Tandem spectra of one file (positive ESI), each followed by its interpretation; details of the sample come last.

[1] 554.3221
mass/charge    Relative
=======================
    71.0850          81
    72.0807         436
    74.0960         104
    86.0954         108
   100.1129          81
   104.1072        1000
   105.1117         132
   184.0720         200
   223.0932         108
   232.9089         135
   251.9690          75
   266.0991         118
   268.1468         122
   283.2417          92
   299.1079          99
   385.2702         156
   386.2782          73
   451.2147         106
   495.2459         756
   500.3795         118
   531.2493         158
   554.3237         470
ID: Likely the lipid LPC 19:3 (C27H50NO7P, [M+Na]+).
Peaks:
- 554.3237 = C27H50NNaO7P+ (precursor)
- 495.2459 = C24H41NaO7P+ (C3H9N lost)
- 386.2782 = C19H42NNaO3P+
- 283.2417 = C21H31+
- 223.0932 = C10H16NaO4+
- 104.1072 = C5H14NO+
- 100.1129 = C6H14N+
- 86.0954 = C5H12N+
- 74.0960 = C4H12N+
- 72.0807 = C4H10N+
- 71.0850 = C5H11+

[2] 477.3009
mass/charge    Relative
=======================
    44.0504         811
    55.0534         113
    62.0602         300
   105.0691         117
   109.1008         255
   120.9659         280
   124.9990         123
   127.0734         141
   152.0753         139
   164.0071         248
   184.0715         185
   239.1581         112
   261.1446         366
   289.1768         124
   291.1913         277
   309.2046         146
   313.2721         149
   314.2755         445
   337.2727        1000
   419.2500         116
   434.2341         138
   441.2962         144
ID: Small ions: 109.1008 C8H13+, 62.0602 C2H8NO+, 55.0534 C4H7+, 44.0504 C2H6N+.

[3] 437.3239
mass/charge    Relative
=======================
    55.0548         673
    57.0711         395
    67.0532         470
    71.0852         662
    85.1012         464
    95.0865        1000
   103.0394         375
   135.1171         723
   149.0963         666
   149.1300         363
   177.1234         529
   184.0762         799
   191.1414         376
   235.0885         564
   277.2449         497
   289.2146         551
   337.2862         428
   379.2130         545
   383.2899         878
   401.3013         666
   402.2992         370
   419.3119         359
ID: Losses from the precursor: H2O to 419.3119, 2 H2O to 401.3013, 3 H2O to 383.2899. Small ions: 135.1171 C10H15+, 103.0394 C4H7O3+, 95.0865 C7H11+, 85.1012 C6H13+, 71.0852 C5H11+, 55.0548 C4H7+.

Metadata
Source: Homo sapiens
Acquired on: 6545 Q-TOF LC/MS
Study design: The study tests how chromatographic conditions affect compound identification in untargeted metabolomics of human samples. HILIC and reversed-phase LC were compared while varying injection volume, sample dilution, gradient length and iterative acquisition.
Dataset: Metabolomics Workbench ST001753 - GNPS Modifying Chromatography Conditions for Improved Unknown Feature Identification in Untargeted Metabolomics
